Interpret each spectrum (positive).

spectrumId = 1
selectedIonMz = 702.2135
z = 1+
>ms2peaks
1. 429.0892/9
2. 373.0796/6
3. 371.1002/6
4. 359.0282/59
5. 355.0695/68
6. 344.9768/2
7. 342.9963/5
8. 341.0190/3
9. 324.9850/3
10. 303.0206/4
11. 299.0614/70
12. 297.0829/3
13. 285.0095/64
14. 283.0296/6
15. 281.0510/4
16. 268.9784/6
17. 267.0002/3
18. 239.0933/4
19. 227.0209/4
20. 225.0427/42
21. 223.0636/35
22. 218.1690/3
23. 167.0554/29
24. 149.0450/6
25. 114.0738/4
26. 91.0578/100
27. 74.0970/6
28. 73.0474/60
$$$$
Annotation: Likely siloxane background ion. RT 863 s.

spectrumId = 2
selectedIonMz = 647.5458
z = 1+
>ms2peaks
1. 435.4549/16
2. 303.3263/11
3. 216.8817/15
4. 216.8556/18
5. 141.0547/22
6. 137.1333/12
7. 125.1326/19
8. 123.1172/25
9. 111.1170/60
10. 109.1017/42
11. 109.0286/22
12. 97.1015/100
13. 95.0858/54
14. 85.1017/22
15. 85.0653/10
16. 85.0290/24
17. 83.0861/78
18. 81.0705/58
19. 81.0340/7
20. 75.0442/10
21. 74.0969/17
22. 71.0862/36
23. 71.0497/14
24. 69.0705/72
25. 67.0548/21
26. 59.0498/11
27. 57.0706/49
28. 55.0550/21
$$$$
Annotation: Fragments with one fitting formula: 141.0547 C7H9O3+, 125.1326 C9H17+, 123.1172 C9H15+, 111.1170 C8H15+, 109.1017 C8H13+, 109.0286 C6H5O2+, 97.1015 C7H13+, 95.0858 C7H11+, 85.1017 C6H13+, 85.0653 C5H9O+, 85.0290 C4H5O2+, 83.0861 C6H11+, 81.0705 C6H9+, 81.0340 C5H5O+, 75.0442 C3H7O2+, 74.0969 C4H12N+, 71.0862 C5H11+, 71.0497 C4H7O+, 69.0705 C5H9+, 67.0548 C5H7+. RT 866 s.

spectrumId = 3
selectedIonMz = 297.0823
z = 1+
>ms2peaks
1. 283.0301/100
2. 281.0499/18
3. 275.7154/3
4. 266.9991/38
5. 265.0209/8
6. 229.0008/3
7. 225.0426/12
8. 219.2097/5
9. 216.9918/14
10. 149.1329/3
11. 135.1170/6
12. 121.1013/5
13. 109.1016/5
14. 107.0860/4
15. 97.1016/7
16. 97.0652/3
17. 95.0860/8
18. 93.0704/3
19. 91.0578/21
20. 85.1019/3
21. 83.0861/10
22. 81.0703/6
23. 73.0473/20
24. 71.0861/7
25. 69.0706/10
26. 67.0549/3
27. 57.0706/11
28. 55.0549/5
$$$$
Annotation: Fragments with one fitting formula: 95.0860 C7H11+, 83.0861 C6H11+, 81.0703 C6H9+, 71.0861 C5H11+. RT 864 s.

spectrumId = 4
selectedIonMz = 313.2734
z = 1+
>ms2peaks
1. 313.2736/53 precursor
2. 303.3267/3
3. 257.2472/7 C16H33O2+ loss of C3H4O
4. 239.2367/4
5. 123.1170/7 C9H15+ loss of C10H22O3
6. 121.1010/2
7. 111.1171/3
8. 109.1014/15 C8H13+
9. 103.0757/5 C5H11O2+
10. 97.1017/11 C7H13+
11. 95.0859/39 C7H11+
12. 93.0704/2
13. 89.0603/6
14. 85.1017/43 C6H13+
15. 83.0860/24 C6H11+
16. 81.0704/24 C6H9+
17. 71.0861/75 C5H11+
18. 69.0705/18 C5H9+
19. 67.0548/15 C5H7+
20. 57.0705/100 C4H9+
21. 57.0342/40 C3H5O+
22. 55.0549/8 C4H7+
$$$$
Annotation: Tentatively the lipid MG 16:0 (C19H38O4, [M+H-H2O]+). RT 862 s.

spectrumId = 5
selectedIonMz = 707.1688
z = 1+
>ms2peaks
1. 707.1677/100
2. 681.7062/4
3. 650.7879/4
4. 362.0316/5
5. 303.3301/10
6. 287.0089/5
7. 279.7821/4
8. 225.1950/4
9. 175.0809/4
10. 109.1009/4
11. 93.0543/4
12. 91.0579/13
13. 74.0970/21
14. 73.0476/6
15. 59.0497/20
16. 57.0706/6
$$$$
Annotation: Fragments with one fitting formula: 74.0970 C4H12N+, 59.0497 C3H7O+. RT 865 s.

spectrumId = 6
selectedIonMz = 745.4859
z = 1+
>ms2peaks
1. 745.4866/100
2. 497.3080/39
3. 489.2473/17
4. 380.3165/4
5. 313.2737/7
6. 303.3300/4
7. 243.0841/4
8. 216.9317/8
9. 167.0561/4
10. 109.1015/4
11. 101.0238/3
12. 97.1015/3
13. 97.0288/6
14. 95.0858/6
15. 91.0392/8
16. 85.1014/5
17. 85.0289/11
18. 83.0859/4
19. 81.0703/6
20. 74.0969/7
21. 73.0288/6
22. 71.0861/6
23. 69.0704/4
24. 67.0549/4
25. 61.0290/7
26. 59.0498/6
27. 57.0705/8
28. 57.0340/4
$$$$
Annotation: Fragments with one fitting formula: 109.1015 C8H13+, 101.0238 C4H5O3+, 97.1015 C7H13+, 97.0288 C5H5O2+, 95.0858 C7H11+, 91.0392 C3H7O3+, 85.1014 C6H13+, 85.0289 C4H5O2+, 83.0859 C6H11+, 81.0703 C6H9+, 74.0969 C4H12N+, 73.0288 C3H5O2+, 71.0861 C5H11+, 69.0704 C5H9+, 67.0549 C5H7+, 61.0290 C2H5O2+, 59.0498 C3H7O+, 57.0340 C3H5O+. RT 858 s.

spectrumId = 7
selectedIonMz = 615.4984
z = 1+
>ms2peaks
1. 313.2735/100
2. 285.2214/85 C20H29O+
3. 267.2105/69 C20H27+
4. 201.1635/62 C15H21+
5. 187.1482/41 C14H19+
6. 175.1478/27 C13H19+
7. 173.1325/38 C13H17+
8. 161.1327/25 C12H17+
9. 159.1167/39 C12H15+
10. 157.1012/26 C12H13+
11. 145.1012/42 C11H13+
12. 135.1170/27 C10H15+
13. 133.1012/34 C10H13+
14. 131.0856/39 C10H11+
15. 121.1014/29 C9H13+
16. 119.0858/34 C9H11+
17. 117.0700/26 C9H9+
18. 109.1014/37 C8H13+
19. 107.0859/25 C8H11+
20. 95.0859/67 C7H11+
21. 91.0546/30 C7H7+
22. 85.1017/34 C6H13+
23. 83.0861/27 C6H11+
24. 81.0704/66 C6H9+
25. 71.0862/63 C5H11+
26. 69.0705/28 C5H9+
27. 67.0548/52 C5H7+
28. 57.0706/85 C4H9+
$$$$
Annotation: Composition C39H67O5+; not identified further. RT 859 s.

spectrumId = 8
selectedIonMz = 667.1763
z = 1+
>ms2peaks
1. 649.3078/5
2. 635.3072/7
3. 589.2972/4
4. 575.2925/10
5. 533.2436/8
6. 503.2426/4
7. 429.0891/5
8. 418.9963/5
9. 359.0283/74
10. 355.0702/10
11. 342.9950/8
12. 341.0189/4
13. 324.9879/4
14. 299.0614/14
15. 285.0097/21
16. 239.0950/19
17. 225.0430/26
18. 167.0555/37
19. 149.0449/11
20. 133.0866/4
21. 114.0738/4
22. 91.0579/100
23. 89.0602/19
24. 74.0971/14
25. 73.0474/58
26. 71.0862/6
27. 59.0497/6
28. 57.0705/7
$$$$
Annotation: Likely siloxane background ion. RT 859 s.

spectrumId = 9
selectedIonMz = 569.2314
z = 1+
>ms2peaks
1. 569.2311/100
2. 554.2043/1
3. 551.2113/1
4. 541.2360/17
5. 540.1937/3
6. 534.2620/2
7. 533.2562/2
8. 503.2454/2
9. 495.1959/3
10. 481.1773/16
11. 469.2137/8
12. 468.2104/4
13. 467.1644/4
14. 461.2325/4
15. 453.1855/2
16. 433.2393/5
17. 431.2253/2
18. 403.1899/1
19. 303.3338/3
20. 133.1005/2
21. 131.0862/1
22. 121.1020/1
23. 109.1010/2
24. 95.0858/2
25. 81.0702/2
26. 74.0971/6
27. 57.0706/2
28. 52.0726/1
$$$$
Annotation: Precursor loses HCl to 533.2562. Fragments with one fitting formula: 131.0862 C10H11+, 109.1010 C8H13+, 95.0858 C7H11+, 81.0702 C6H9+. RT 864 s.

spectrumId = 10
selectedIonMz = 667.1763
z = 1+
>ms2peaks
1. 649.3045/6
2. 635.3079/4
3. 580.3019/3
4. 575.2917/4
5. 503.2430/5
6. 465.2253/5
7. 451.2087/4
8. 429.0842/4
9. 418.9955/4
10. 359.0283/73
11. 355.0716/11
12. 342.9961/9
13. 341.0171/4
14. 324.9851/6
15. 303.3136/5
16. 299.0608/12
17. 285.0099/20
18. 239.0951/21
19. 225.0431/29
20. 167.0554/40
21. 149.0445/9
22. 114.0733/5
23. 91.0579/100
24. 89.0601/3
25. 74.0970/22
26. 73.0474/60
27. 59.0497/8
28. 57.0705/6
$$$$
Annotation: Likely siloxane background ion. RT 865 s.

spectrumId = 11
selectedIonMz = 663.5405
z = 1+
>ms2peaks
1. 433.4404/52
2. 415.4297/30
3. 137.1324/17 C10H17+
4. 135.1167/15 C10H15+
5. 133.1012/17 C10H13+
6. 131.0855/14 C10H11+
7. 123.1170/35 C9H15+
8. 121.1013/26 C9H13+
9. 119.0860/17 C9H11+
10. 111.1171/36 C8H15+
11. 109.1015/67 C8H13+
12. 109.0287/15 C6H5O2+
13. 107.0858/15 C8H11+
14. 105.0703/17 C8H9+
15. 97.1016/73 C7H13+
16. 95.0860/100 C7H11+
17. 93.0703/25 C7H9+
18. 91.0547/15 C7H7+
19. 85.0289/14 C4H5O2+
20. 83.0860/63 C6H11+
21. 81.0704/100 C6H9+
22. 79.0548/22 C6H7+
23. 71.0861/16 C5H11+
24. 71.0498/15 C4H7O+
25. 69.0705/56 C5H9+
26. 67.0549/52 C5H7+
27. 57.0706/27 C4H9+
28. 55.0549/24 C4H7+
$$$$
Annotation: Tentative composition C37H75O9+. RT 860 s.

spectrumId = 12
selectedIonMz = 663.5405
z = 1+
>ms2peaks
1. 433.4407/71
2. 415.4301/35
3. 218.0299/10
4. 151.1485/10 C11H19+
5. 141.0549/11 C7H9O3+
6. 137.1323/17 C10H17+
7. 135.1173/16 C10H15+
8. 125.1325/17 C9H17+
9. 123.1170/37 C9H15+
10. 121.1013/19 C9H13+
11. 111.1171/43 C8H15+
12. 109.1016/71 C8H13+
13. 109.0287/15 C6H5O2+
14. 107.0859/11 C8H11+
15. 97.1016/86 C7H13+
16. 95.0860/98 C7H11+
17. 93.0707/11 C7H9+
18. 85.1017/13 C6H13+
19. 85.0653/10 C5H9O+
20. 85.0289/16 C4H5O2+
21. 83.0861/69 C6H11+
22. 81.0704/100 C6H9+
23. 71.0861/19 C5H11+
24. 71.0499/17 C4H7O+
25. 69.0705/58 C5H9+
26. 67.0549/53 C5H7+
27. 57.0706/26 C4H9+
28. 55.0549/24 C4H7+
$$$$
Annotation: Tentative composition C37H75O9+. RT 866 s.

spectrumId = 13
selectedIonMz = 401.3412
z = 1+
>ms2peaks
1. 401.3402/20 precursor
2. 383.3303/58
3. 185.1333/21 C14H17+
4. 175.1118/39 C12H15O+
5. 171.1166/22 C13H15+
6. 159.1170/26 C12H15+
7. 157.1007/27 C12H13+
8. 147.1169/29 C11H15+
9. 145.1013/24 C11H13+
10. 133.1012/35 C10H13+
11. 123.1169/25 C9H15+
12. 123.0803/28 C8H11O+
13. 121.1015/26 C9H13+
14. 119.0858/25 C9H11+
15. 111.1171/19 C8H15+
16. 109.1015/39 C8H13+
17. 107.0857/34 C8H11+
18. 97.1014/33 C7H13+
19. 97.0652/19 C6H9O+
20. 95.0859/100 C7H11+
21. 93.0703/24 C7H9+
22. 85.1016/36 C6H13+
23. 83.0861/61 C6H11+
24. 81.0704/61 C6H9+
25. 71.0861/61 C5H11+
26. 69.0705/64 C5H9+
27. 57.0706/74 C4H9+
28. 55.0550/20 C4H7+
$$$$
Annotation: Tentatively 7-Oxocholesterol, CC(C)CCCC(C)C1CCC2C3C(=O)C=C4CC(O)CCC4(C)C3CCC12C or a related isomer (C27H44O2, [M+H]+). Class: Steroids and steroid derivatives. RT 863 s.

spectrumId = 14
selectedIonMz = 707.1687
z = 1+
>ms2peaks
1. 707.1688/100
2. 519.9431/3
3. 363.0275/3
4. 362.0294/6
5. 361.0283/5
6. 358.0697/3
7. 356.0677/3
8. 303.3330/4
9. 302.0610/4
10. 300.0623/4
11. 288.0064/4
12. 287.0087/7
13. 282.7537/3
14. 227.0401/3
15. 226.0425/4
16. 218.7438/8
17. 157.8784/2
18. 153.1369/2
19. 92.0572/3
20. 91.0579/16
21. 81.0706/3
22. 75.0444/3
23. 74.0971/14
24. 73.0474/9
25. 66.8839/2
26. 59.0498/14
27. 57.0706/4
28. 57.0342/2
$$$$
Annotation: Fragments with one fitting formula: 75.0444 C3H7O2+, 74.0971 C4H12N+. RT 859 s.

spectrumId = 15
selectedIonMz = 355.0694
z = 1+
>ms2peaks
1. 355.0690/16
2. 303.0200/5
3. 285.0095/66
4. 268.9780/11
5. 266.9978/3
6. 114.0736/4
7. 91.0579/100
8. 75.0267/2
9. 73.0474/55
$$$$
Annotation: Likely siloxane background ion. RT 860 s.

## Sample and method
Organism: Rivularia sp.
Mass spectrometer: Q Exactive HF
Material: cyanobacterial biofilm crude extract
Project: Native Metabolomics - Chymotrypsin Binding Validation Experiments
Tags: Native Metabolomics, Protease Binder, Protein-Metabolite Interaction
